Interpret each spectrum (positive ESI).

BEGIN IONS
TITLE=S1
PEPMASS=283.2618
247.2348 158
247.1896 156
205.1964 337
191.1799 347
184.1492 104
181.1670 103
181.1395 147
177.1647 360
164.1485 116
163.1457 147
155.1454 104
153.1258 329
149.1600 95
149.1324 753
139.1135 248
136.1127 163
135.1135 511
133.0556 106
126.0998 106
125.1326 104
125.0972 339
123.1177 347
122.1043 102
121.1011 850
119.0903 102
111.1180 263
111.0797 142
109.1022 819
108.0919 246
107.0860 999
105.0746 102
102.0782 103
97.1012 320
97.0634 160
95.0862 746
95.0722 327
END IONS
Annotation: Ion formula C18H35O2+; adduct and structure open. A better scan would help confirm this. It comes off at 7.7 min.
Peak formulas, by exact mass: m/z 95.0862 C7H11+ (loss of C11H24O2) | m/z 97.0634 C6H9O+ (loss of C12H26O) | m/z 97.1012 C7H13+ (loss of C11H22O2) | m/z 107.0860 C8H11+ (loss of C10H24O2) | m/z 109.1022 C8H13+ (loss of C10H22O2) | m/z 111.0797 C7H11O+ (loss of C11H24O) | m/z 111.1180 C8H15+ (loss of C10H20O2) | m/z 121.1011 C9H13+ (loss of C9H22O2) | m/z 123.1177 C9H15+ (loss of C9H20O2) | m/z 125.0972 C8H13O+ (loss of C10H22O) | m/z 125.1326 C9H17+ (loss of C9H18O2) | m/z 149.1324 C11H17+ (loss of C7H18O2) | m/z 153.1258 C10H17O+ (loss of C8H18O) | m/z 205.1964 C15H25+ (loss of C3H10O2)

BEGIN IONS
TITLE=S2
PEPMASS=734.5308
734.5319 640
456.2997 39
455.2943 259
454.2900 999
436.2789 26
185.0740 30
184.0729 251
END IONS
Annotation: Tentatively CCCCCC=CCC=CCCCCCCCC(=O)OC1CCC2(C)C(CCC3C2CC(O)C2(C)C(C(C)CCC(=O)NCC(=O)O)CCC32)C1 or a related isomer (C44H73NO6, [M+Na]+). It comes off at 8.8 min.
Ranked candidates for C44H73NO6 [M+Na]+: CCCCCC=CCC=CCCCCCCCC(=O)OC1CCC2(C)C(CCC3C2CC(O)C2(C)C(C(C)CCC(=O)NCC(=O)O)CCC32)C1: 0.69 | CCCCCC=CCC=CCCCCCCCC(=O)OC1CC2C(CCC3CC(O)CCC32C)C2CCC(C(C)CCC(=O)NCC(=O)O)C12C (in silico): 0.04 | none of these: 0.27

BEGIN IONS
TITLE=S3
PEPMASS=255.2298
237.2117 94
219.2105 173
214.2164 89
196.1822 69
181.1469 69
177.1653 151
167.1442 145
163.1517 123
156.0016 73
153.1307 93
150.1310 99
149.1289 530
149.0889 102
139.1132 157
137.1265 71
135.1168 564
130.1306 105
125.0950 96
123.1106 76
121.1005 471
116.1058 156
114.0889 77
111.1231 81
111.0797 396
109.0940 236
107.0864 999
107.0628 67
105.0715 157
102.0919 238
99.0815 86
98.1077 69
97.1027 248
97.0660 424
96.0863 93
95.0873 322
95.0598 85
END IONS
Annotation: Ion C16H31O2+, likely [M+H]+ of C16H30O2; structure open. A better scan would help confirm this. It comes off at 7.1 min.
Peak formulas, by exact mass: m/z 97.0660 C6H9O+ (loss of C10H22O) | m/z 99.0815 C6H11O+ (loss of C10H20O) | m/z 107.0864 C8H11+ (loss of C8H20O2) | m/z 111.0797 C7H11O+ (loss of C9H20O) | m/z 121.1005 C9H13+ (loss of C7H18O2) | m/z 125.0950 C8H13O+ (loss of C8H18O) | m/z 135.1168 C10H15+ (loss of C6H16O2) | m/z 167.1442 C11H19O+ (loss of C5H12O) | m/z 219.2105 C16H27+ (loss of 2 H2O)

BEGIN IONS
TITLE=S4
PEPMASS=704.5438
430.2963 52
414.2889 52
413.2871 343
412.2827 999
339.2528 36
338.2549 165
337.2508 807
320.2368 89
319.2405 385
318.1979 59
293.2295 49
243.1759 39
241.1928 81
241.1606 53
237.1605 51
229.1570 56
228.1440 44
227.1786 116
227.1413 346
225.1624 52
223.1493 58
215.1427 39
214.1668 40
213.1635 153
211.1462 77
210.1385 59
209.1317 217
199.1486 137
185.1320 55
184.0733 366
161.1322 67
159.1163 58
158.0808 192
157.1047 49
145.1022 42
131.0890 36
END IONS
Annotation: Candidate ion formulas, none certain: C42H74NO7+ (100% of fragment height). It comes off at 8.5 min.

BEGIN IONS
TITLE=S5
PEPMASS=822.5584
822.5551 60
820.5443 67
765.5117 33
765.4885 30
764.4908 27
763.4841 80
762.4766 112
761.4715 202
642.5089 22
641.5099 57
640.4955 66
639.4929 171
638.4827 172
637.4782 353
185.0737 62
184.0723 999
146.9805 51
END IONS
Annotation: Tentatively the lipid PC 38:6;O (C46H80NO9P, [M+H]+). It comes off at 8.4 min.
Peak formulas, by exact mass: m/z 763.4841 C43H72O9P+ (loss of C3H9N) | m/z 822.5551 C46H81NO9P+ (precursor)

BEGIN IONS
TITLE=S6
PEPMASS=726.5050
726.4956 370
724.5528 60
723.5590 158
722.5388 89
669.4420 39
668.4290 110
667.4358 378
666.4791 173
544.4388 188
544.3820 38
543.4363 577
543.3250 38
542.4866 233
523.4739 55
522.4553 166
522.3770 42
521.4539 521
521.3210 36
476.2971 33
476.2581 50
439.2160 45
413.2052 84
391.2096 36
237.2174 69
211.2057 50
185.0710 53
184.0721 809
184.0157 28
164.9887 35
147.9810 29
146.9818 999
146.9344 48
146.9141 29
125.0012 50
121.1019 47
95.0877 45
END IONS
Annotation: Ion C38H74NNaO8P+, likely [M+Na]+ of C38H74NO8P; structure open. Class: Glycerophospholipids. A better scan would help confirm this. It comes off at 8.7 min.
Peak formulas, by exact mass: m/z 121.1019 C9H13+ | m/z 146.9818 C2H5NaO4P+ | m/z 211.2057 C14H27O+ | m/z 237.2174 C14H30NaO+ | m/z 413.2052 C19H35NaO6P+ | m/z 666.4791 C36H70NNaO6P+ (loss of C2H4O2) | m/z 667.4358 C35H65NaO8P+ (loss of C3H9N) | m/z 668.4290 C34H64NNaO8P+ (loss of C4H10) | m/z 726.4956 C38H74NNaO8P+ (precursor)

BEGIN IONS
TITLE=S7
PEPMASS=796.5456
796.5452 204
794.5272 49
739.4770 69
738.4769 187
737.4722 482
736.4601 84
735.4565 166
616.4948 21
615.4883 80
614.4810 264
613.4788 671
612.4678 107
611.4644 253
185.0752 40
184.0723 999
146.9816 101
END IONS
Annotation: Best ion formula, uncertain: C42H80NNaO9P+. It comes off at 8.5 min.
Peak formulas, by exact mass: m/z 146.9816 C2H5NaO4P+ | m/z 737.4722 C39H71NaO9P+ (loss of C3H9N) | m/z 796.5452 C42H80NNaO9P+ (precursor)

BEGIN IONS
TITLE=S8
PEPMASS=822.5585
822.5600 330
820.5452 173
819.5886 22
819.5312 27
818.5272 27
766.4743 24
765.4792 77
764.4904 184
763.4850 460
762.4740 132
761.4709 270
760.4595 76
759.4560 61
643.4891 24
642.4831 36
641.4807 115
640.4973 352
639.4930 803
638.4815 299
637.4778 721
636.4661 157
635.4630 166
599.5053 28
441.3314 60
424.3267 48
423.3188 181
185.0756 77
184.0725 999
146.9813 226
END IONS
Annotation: Tentatively the lipid PC 38:6;O (C46H80NO9P, [M+H]+). It comes off at 8.1 min.
Peak formulas, by exact mass: m/z 635.4630 C34H68O8P+ (loss of C12H13NO) | m/z 763.4850 C43H72O9P+ (loss of C3H9N) | m/z 822.5600 C46H81NO9P+ (precursor)

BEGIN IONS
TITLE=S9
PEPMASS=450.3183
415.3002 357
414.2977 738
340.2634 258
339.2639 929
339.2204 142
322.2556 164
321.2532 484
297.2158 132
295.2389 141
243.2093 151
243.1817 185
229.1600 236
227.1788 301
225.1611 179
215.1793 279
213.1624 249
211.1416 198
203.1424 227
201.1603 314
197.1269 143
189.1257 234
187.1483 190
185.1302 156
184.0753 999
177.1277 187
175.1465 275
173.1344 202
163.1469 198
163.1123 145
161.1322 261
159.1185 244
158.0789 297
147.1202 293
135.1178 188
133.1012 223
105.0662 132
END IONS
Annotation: Losses from the precursor: 2 H2O to 414.2977. Fragments with one fitting formula: 161.1322 C12H17+, 135.1178 C10H15+, 133.1012 C10H13+. It comes off at 7.9 min.

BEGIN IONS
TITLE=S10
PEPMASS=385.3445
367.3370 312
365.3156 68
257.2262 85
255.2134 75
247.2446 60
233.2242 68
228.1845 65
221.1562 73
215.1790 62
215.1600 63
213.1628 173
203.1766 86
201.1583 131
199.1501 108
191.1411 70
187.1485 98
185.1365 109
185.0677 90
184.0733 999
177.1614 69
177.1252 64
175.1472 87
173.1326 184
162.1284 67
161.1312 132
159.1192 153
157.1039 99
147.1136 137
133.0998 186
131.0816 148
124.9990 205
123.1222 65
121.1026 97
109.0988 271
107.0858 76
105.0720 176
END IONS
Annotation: Fragments with one fitting formula: 173.1326 C13H17+, 162.1284 C11H16N+, 107.0858 C8H11+. It comes off at 7.4 min.

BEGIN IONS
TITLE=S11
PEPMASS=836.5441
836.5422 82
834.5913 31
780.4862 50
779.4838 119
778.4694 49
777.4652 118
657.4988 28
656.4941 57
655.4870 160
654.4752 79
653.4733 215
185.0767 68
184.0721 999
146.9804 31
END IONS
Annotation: Tentatively the lipid PC 38:7;O2 (C46H78NO10P, [M+H]+). A better scan would help confirm this. It comes off at 7.8 min.
Peak formulas, by exact mass: m/z 777.4652 C43H70O10P+ (loss of C3H9N) | m/z 779.4838 C43H72O10P+ (loss of C3H7N) | m/z 836.5422 C46H79NO10P+ (precursor)

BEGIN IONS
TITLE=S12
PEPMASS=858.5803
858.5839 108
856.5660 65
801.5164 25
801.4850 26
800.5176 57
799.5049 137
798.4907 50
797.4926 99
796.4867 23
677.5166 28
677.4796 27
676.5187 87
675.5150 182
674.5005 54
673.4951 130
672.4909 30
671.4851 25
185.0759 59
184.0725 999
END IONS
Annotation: Best ion formula, uncertain: C48H84NNaO8P+. What was isolated is the M+2 isotope of that ion. It comes off at 7.4 min.

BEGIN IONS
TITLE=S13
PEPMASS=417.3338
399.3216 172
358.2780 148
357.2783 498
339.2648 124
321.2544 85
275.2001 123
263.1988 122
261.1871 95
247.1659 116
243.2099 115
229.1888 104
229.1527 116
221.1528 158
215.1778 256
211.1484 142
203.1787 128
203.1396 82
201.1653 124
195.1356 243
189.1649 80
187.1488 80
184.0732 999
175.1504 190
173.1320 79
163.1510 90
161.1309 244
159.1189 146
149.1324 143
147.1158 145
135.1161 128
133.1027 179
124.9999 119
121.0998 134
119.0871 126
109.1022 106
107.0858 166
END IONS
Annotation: Losses from the precursor: H2O to 399.3216. Fragments with one fitting formula: 149.1324 C11H17+, 109.1022 C8H13+, 107.0858 C8H11+. It comes off at 7.1 min.

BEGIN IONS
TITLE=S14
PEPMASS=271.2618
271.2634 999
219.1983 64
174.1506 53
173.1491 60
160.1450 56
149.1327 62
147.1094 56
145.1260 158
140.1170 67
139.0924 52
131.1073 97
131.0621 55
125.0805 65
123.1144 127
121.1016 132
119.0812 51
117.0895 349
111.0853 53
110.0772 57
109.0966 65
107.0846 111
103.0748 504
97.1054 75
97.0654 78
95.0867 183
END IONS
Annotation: Ion C17H35O2+, likely [M+H]+ of C17H34O2; structure open. Class: Fatty Acyls. It comes off at 8.3 min.
Peak formulas, by exact mass: m/z 95.0867 C7H11+ (loss of C10H24O2) | m/z 97.0654 C6H9O+ (loss of C11H26O) | m/z 103.0748 C5H11O2+ (loss of C12H24) | m/z 107.0846 C8H11+ (loss of C9H24O2) | m/z 117.0895 C6H13O2+ (loss of C11H22) | m/z 121.1016 C9H13+ (loss of C8H22O2) | m/z 131.1073 C7H15O2+ (loss of C10H20) | m/z 149.1327 C11H17+ (loss of C6H18O2) | m/z 271.2634 C17H35O2+ (precursor)
Ranked candidates for C17H34O2 [M+H]+: Methyl hexadecanoate, CCCCCCCCCCCCCCCC(=O)OC: 0.30 | methyl 9,13-dimethyltetradecanoate, COC(=O)CCCCCCCC(C)CCCC(C)C: 0.04 | none of these: 0.66

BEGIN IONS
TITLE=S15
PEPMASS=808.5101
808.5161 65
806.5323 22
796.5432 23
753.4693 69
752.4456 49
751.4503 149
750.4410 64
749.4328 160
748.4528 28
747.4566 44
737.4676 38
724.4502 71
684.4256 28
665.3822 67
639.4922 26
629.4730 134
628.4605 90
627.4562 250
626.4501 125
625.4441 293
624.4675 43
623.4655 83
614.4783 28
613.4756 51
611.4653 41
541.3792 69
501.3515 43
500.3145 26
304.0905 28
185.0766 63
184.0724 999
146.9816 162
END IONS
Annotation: Likely the lipid PC 36:7;O2 (C44H74NO10P, [M+H]+). A better scan would help confirm this. It comes off at 8.1 min.
Peak formulas, by exact mass: m/z 541.3792 C34H54O3P+ | m/z 665.3822 C36H58O9P+ (loss of C8H17NO) | m/z 724.4502 C39H67NO9P+ (loss of C5H8O) | m/z 747.4566 C42H68O9P+ (loss of C2H7NO) | m/z 749.4328 C41H66O10P+ (loss of C3H9N) | m/z 751.4503 C41H68O10P+ (loss of C3H7N) | m/z 752.4456 C40H67NO10P+ (loss of C4H8) | m/z 753.4693 C41H70O10P+ (loss of C3H5N) | m/z 808.5161 C44H75NO10P+ (precursor)

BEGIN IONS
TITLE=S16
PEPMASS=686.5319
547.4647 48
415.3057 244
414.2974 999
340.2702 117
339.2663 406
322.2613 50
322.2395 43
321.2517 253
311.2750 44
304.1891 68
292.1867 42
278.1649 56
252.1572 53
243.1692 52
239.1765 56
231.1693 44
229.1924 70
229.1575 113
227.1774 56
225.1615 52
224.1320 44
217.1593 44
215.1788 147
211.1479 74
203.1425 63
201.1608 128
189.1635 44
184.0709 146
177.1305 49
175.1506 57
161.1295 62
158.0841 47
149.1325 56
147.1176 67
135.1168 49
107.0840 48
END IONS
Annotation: Ion C42H72NO6+, likely [M+H]+ of C42H71NO6; structure open. Class: Steroids and steroid derivatives. It comes off at 8.7 min.
Peak formulas, by exact mass: m/z 107.0840 C8H11+ | m/z 135.1168 C10H15+ | m/z 147.1176 C11H15+ | m/z 149.1325 C11H17+ | m/z 189.1635 C14H21+ | m/z 203.1425 C14H19O+ | m/z 211.1479 C16H19+ | m/z 215.1788 C16H23+ | m/z 217.1593 C15H21O+ | m/z 225.1615 C17H21+ | m/z 227.1774 C17H23+ | m/z 229.1575 C16H21O+ | m/z 252.1572 C14H22NO3+ | m/z 304.1891 C18H26NO3+ | m/z 311.2750 C23H35+ | m/z 322.2395 C19H32NO3+ | m/z 322.2613 C16H36NO5+ | m/z 339.2663 C24H35O+ | m/z 414.2974 C26H40NO3+ | m/z 415.3057 C23H43O6+
Ranked candidates for C42H71NO6 [M+H]+: CCCCCCC=CCCCCCCCC(=O)OC1CCC2(C)C(CCC3C2CC(O)C2(C)C(C(C)CCC(=O)NCC(=O)O)CCC32)C1: 0.48 | CCCCCCC=CCCCCCCCC(=O)OC1CCC2(C)C(C1)CC(O)C1C2CCC2(C)C(C(C)CCC(=O)NCC(=O)O)CCC12 (in silico): 0.04 | none of these: 0.48

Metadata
Source given for the study: animalia
MS platform: maXis
Preparation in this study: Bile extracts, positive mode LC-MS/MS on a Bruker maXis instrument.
Material: bile
Method: positive mode LC-MS/MS, maXis
Dataset: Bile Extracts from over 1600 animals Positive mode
